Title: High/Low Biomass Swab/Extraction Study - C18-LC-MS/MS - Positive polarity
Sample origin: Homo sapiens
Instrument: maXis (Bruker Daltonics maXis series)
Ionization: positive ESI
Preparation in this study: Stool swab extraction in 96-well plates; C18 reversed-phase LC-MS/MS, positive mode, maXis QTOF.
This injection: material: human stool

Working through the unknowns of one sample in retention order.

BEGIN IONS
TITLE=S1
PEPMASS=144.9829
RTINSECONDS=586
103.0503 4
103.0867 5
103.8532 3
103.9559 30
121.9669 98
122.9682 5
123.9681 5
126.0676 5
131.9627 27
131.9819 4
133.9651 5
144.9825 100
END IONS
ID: Reads as inorganic or metal-containing ion.

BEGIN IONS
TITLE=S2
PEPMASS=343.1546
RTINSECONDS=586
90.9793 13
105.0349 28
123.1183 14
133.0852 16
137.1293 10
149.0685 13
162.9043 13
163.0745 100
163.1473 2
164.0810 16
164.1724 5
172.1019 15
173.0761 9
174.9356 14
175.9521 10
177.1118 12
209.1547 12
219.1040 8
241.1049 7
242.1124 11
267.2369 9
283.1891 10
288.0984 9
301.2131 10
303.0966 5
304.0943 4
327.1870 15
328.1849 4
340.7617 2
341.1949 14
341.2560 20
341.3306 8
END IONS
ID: [M+H]+ of C20H22O5; probably Di(propylene glycol) dibenzoate, CC(COCC(C)OC(=O)c1ccccc1)OC(=O)c1ccccc1 or a near isomer.

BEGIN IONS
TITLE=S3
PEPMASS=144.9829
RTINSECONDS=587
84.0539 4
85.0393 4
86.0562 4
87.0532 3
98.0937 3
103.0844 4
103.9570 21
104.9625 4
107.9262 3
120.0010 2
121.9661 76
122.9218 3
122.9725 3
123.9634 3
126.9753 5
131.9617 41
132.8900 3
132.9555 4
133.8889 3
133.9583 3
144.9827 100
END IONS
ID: Reads as inorganic or metal-containing ion.

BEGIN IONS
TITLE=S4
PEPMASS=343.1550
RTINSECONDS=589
105.0348 7 C7H5O+
107.9612 12
163.0745 100 C10H11O2+
163.1367 3
164.0764 9
172.0988 9
198.0598 5
205.0939 7
206.1174 8
207.0947 10
216.9223 14
219.1005 9 C13H15O3+
221.1210 4
239.1110 6
240.2314 11
241.1907 8
257.0388 15
273.9899 12
299.1661 9 C19H23O3+ (CO2 lost)
301.0777 6
301.2033 10
308.1530 6
309.2079 10
312.1481 7
316.2502 5
317.1383 10 C18H21O5+ (C2H2 lost)
325.1260 7
327.2008 23
341.1166 7
341.1976 6
341.2720 10
341.3996 9
END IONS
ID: [M+H]+ of C20H22O5; probably Di(propylene glycol) dibenzoate, CC(COCC(C)OC(=O)c1ccccc1)OC(=O)c1ccccc1 or a near isomer.
Possible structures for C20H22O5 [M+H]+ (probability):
Di(propylene glycol) dibenzoate, CC(COCC(C)OC(=O)c1ccccc1)OC(=O)c1ccccc1, p=43%
2-(2-benzoyloxypropoxy)propyl benzoate, CC(COC(=O)c1ccccc1)OCC(C)OC(=O)c1ccccc1, p=4%
not listed, p=53%

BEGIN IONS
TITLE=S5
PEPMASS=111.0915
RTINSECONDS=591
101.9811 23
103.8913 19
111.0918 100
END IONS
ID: Composition C6H11N2+; not identified further. A better scan would help confirm this.

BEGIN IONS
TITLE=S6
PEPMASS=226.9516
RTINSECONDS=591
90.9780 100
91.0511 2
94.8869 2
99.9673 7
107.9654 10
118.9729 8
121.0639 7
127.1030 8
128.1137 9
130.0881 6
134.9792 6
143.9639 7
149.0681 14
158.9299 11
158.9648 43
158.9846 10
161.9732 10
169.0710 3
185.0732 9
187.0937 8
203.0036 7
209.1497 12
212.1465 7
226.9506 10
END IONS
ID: Probably not a sample metabolite as such: salt cluster ion, C3HO4F3Na3+. A better scan would help confirm this.

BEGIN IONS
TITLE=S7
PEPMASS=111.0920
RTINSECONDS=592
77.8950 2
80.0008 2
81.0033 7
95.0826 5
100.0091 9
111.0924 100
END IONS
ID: Best ion formula, uncertain: C6H11N2+.

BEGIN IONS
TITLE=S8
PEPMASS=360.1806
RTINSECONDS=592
90.9783 6
105.0343 27 C7H5O+
116.0826 5
129.1068 14
150.9773 8
155.0548 7
158.9623 10
163.0759 100 C10H11O2+
164.0751 16
165.2129 3
169.1201 5
173.1071 7
191.0660 6
193.0111 5
202.1377 6
226.1427 6 C12H20NO3+
226.9511 19
227.1424 2
243.1337 6
244.1267 6
246.0628 5
281.1745 4
287.1535 6
292.0697 7
293.1444 4
302.2414 6
314.1394 5 C18H20NO4+ (C2H6O lost)
318.2120 7
320.1763 6
324.8035 7
331.1984 5
341.1609 5
341.2380 4
344.1567 5
358.2406 5
360.1843 5 C20H26NO5+ precursor
END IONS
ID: Best ion formula, uncertain: C20H26NO5+.

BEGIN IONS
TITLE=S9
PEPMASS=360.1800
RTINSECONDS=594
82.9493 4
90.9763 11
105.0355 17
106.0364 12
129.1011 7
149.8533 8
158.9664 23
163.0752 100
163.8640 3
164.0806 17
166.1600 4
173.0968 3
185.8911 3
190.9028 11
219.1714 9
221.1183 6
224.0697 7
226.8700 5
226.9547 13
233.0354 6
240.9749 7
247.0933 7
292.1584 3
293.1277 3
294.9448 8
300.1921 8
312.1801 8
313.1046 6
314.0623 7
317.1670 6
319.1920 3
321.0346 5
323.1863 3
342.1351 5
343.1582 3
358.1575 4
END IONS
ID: Best ion formula, uncertain: C20H26NO5+. Much of the strong signal is not assigned to this ion.

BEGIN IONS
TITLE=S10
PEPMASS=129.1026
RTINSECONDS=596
85.0393 11 C3H5N2O+ (C3H8 lost)
87.0588 8
113.0714 11 C5H9N2O+ (CH4 lost)
129.1036 100 C6H13N2O+ precursor
END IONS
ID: C6H13N2O+; most likely C6H12N2O as [M+H]+. No structure assigned.
Possible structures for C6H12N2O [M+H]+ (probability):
CCCNCC(O)C#N (in silico), p=5%
2-propoxy-4,5-dihydro-1H-imidazole, CCCOC1=NCCN1, p=4%
OCC1C=CNCCN1 (in silico), p=3%
not listed, p=88%

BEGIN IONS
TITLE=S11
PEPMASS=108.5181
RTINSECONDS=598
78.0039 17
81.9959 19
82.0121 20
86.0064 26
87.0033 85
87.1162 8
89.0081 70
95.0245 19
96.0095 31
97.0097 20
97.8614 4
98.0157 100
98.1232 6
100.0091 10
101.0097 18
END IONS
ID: No confident formula. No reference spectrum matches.

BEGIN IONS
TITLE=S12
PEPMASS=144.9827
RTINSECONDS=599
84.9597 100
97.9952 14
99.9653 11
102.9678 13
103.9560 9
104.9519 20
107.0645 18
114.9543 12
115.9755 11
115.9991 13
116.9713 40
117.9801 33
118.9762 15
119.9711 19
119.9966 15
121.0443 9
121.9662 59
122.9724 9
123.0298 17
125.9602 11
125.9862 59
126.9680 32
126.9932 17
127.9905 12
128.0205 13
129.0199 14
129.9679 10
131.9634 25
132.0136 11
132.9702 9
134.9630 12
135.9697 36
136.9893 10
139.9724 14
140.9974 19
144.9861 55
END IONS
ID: Reads as inorganic or metal-containing ion. A better scan would help confirm this.
